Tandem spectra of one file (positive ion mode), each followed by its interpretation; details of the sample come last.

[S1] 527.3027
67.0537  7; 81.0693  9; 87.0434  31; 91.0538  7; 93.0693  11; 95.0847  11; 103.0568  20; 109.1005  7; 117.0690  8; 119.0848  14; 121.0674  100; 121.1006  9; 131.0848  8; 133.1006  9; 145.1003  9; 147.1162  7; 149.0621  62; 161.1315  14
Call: Candidate ion formulas, none certain: C28H47O7S+ 0.84. If right, neutral C28H46O7S, [M+H]+. If C28H47O7S+: fragments: 161.1315 C12H17+, 149.0621 C6H13O2S+, 147.1162 C11H15+, 145.1003 C11H13+, 133.1006 C10H13+, 131.0848 C10H11+, 121.1006 C9H13+, 121.0674 C5H13OS+, 119.0848 C9H11+, 117.0690 C9H9+, 109.1005 C8H13+, 103.0568 C5H11S+, 95.0847 C7H11+, 93.0693 C7H9+, 91.0538 C7H7+, 87.0434 C4H7O2+, 81.0693 C6H9+, 67.0537 C5H7+. Observed at 8.6 min.

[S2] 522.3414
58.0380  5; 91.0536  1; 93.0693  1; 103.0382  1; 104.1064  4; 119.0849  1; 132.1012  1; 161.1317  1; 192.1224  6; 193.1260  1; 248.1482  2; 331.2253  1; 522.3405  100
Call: Low-mass fragments fit 161.1317 C12H17+, 132.1012 C6H14NO2+, 119.0849 C9H11+, 104.1064 C5H14NO+, 103.0382 C4H7O3+, 93.0693 C7H9+, 91.0536 C7H7+. Observed at 8.6 min.

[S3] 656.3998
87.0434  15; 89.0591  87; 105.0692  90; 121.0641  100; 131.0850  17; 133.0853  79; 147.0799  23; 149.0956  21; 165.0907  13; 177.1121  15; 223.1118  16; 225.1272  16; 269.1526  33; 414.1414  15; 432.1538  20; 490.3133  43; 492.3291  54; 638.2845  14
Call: Ion formula C34H58NO11+; adduct and structure open. This scan alone may not settle the call. (p = 0.94). Observed at 8.8 min.
Annotated peaks: 87.0434: C4H7O2+ | 89.0591: C4H9O2+ | 105.0692: C8H9+ | 121.0641: C8H9O+ | 131.0850: C10H11+ | 133.0853: C6H13O3+ | 147.0799: C10H11O+ | 149.0956: C10H13O+ | 165.0907: C10H13O2+ | 177.1121: C8H17O4+ | 225.1272: C16H17O+ | 269.1526: C18H21O2+ | 490.3133: C28H44NO6+ | 492.3291: C28H46NO6+

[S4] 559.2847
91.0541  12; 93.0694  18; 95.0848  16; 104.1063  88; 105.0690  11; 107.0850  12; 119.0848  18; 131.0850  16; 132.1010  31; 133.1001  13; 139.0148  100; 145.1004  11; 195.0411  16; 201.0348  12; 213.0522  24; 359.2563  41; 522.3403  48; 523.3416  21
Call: Ion formula probably C28H48O7PS+. (p = 0.85). Observed at 8.9 min.
Annotated peaks: 91.0541: C7H7+ | 93.0694: C7H9+ | 95.0848: C7H11+ | 105.0690: C8H9+ | 107.0850: C8H11+ | 119.0848: C9H11+ | 131.0850: C10H11+ | 133.1001: C10H13+ | 139.0148: C3H8O4P+ | 145.1004: C11H13+ | 195.0411: C6H12O5P+ | 213.0522: C6H14O6P+ | 359.2563: C23H35O3+

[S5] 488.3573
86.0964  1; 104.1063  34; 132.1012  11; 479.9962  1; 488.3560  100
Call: Likely CCCCCCC=CCCCCCCCC(=O)OCC(O)COC(OCC[N+](C)(C)C)C(=O)[O-] or a close isomer (C26H49NO7, [M+H]+). (p = 0.77). Observed at 8.9 min.
Ranked candidates for C26H49NO7 [M+H]+: CCCCCCC=CCCCCCCCC(=O)OCC(O)COC(OCC[N+](C)(C)C)C(=O)[O-] (0.77) | something else (0.23)
Annotated peaks: 104.1063: C5H14NO+ | 132.1012: C6H14NO2+ | 488.3560: C26H50NO7+ (precursor)

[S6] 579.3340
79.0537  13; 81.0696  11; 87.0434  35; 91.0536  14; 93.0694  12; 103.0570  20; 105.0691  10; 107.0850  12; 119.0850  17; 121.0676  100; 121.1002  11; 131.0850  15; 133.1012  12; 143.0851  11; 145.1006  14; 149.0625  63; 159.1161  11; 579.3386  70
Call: Candidate ion formulas, none certain: C32H51O7S+ 0.83. If C32H51O7S+: fragment formulas: 159.1161 C12H15+, 149.0625 C6H13O2S+, 145.1006 C11H13+, 143.0851 C11H11+, 133.1012 C10H13+, 131.0850 C10H11+, 121.1002 C9H13+, 121.0676 C5H13OS+, 119.0850 C9H11+, 107.0850 C8H11+, 105.0691 C8H9+, 103.0570 C5H11S+, 93.0694 C7H9+, 91.0536 C7H7+, 87.0434 C4H7O2+, 81.0696 C6H9+, 79.0537 C6H7+. Observed at 9.1 min.

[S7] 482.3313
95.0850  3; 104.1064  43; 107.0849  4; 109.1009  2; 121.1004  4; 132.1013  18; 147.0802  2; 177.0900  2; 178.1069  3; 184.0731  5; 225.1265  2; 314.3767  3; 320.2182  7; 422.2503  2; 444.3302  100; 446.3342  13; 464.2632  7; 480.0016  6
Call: Low-mass fragments fit 132.1013 C6H14NO2+, 104.1064 C5H14NO+. Observed at 9.2 min.

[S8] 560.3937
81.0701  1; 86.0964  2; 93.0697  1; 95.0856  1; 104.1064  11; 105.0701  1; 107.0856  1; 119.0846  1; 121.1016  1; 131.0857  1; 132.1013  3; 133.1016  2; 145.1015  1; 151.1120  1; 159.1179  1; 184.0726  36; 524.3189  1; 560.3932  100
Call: Low-mass fragments fit 132.1013 C6H14NO2+, 104.1064 C5H14NO+. Observed at 9.3 min.

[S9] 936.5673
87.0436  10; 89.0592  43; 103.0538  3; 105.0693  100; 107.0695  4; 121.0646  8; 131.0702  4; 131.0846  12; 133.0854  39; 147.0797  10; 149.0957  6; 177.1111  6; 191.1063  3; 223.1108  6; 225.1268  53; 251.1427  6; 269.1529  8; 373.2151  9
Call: Ion formula probably C50H82NO15+. (p = 0.53). Observed at 9.7 min.
Annotated peaks: 87.0436: C4H7O2+ | 89.0592: C4H9O2+ | 105.0693: C8H9+ | 107.0695: C4H11O3+ | 121.0646: C8H9O+ | 131.0702: C6H11O3+ | 131.0846: C10H11+ | 133.0854: C6H13O3+ | 147.0797: C10H11O+ | 149.0957: C10H13O+ | 177.1111: C8H17O4+ | 223.1108: C16H15O+ | 225.1268: C16H17O+ | 251.1427: C18H19O+ | 269.1529: C18H21O2+ | 373.2151: C26H29O2+

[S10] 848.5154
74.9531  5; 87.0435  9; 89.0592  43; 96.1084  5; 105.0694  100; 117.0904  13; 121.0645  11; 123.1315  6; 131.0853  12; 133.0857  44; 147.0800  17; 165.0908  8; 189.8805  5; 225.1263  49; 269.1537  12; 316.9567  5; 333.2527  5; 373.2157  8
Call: Ion formula probably C46H74NO13+. (p = 0.84). Observed at 9.7 min.
Ranked candidates for C46H70O13 [M+NH4]+: CC(OCCOCCOCCOCCOCCOCCOCCOCCOCCOCCOCCOCCOc1ccc(C(C)c2ccccc2)cc1)c1ccccc1 (in silico) (0.11) | something else (0.89)
Annotated peaks: 87.0435: C4H7O2+ | 105.0694: C8H9+ | 117.0904: C6H13O2+ | 121.0645: C8H9O+ | 131.0853: C10H11+ | 147.0800: C10H11O+ | 165.0908: C10H13O2+ | 225.1263: C16H17O+ | 373.2157: C26H29O2+

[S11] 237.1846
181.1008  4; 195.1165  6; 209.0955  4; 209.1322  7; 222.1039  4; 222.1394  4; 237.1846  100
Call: Ion formula probably C15H25O2+. This spectrum alone may not be enough to confirm it. Observed at 9.7 min.

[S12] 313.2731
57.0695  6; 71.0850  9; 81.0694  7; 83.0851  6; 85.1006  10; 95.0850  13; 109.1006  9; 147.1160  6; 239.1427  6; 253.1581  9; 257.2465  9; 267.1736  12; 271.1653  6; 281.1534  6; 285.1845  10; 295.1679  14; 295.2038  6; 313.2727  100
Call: Ion formula C19H37O3+; adduct and structure open. Observed at 9.9 min.

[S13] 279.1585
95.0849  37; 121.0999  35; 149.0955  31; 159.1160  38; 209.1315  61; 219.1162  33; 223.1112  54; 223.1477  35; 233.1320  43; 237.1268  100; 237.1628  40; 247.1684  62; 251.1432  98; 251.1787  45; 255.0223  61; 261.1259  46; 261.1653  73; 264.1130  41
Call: Likely formula C16H22O4 ([M+H]+, ion C16H23O4+). Observed at 9.9 min.

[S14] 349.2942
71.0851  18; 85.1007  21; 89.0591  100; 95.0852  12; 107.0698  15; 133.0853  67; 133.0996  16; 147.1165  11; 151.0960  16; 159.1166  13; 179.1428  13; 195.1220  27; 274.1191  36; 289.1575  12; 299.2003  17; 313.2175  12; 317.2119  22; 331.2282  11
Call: Ion formula probably C19H41O5+. Class: Organooxygen compounds. (p = 0.80). Observed at 10.0 min.
Ranked candidates for C19H40O5 [M+H]+: 2-[2-[2-(2-undecoxyethoxy)ethoxy]ethoxy]ethanol, CCCCCCCCCCCOCCOCCOCCOCCO (0.13) | 2-[2-[2-[2-(7-methyldecoxy)ethoxy]ethoxy]ethoxy]ethanol, CCCC(C)CCCCCCOCCOCCOCCOCCO (0.06) | 2-[2-[2-[2-(3-methyldecoxy)ethoxy]ethoxy]ethoxy]ethanol, CCCCCCCC(C)CCOCCOCCOCCOCCO (0.06) | 2-[2-[2-[2-(4-methyldecoxy)ethoxy]ethoxy]ethoxy]ethanol, CCCCCCC(C)CCCOCCOCCOCCOCCO (0.06) | 2-[2-[2-[2-(8-methyldecoxy)ethoxy]ethoxy]ethoxy]ethanol, CCC(C)CCCCCCCOCCOCCOCCOCCO (0.04) | something else (0.65)
Annotated peaks: 71.0851: C5H11+ | 85.1007: C6H13+ | 95.0852: C7H11+ | 107.0698: C4H11O3+ | 133.0996: C10H13+ | 147.1165: C11H15+ | 151.0960: C6H15O4+ | 159.1166: C12H15+ | 179.1428: C12H19O+ | 195.1220: C8H19O5+

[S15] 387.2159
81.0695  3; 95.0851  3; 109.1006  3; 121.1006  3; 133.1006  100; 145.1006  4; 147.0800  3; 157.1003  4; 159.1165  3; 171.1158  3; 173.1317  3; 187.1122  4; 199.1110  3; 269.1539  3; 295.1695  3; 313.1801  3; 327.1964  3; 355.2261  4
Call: Ion formula probably C23H31O5+. (p = 0.74). Observed at 10.0 min.
Annotated peaks: 133.1006: C10H13+

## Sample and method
Source given for the study: environmental samples
Mass spectrometer: LTQ Orbitrap Elite
Preparation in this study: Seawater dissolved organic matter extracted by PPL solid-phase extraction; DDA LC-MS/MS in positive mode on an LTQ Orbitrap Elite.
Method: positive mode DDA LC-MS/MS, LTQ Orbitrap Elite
Material: seawater dissolved organic matter
Extract: PPL solid-phase extraction
Setting: coastal pier, diel sampling
Study: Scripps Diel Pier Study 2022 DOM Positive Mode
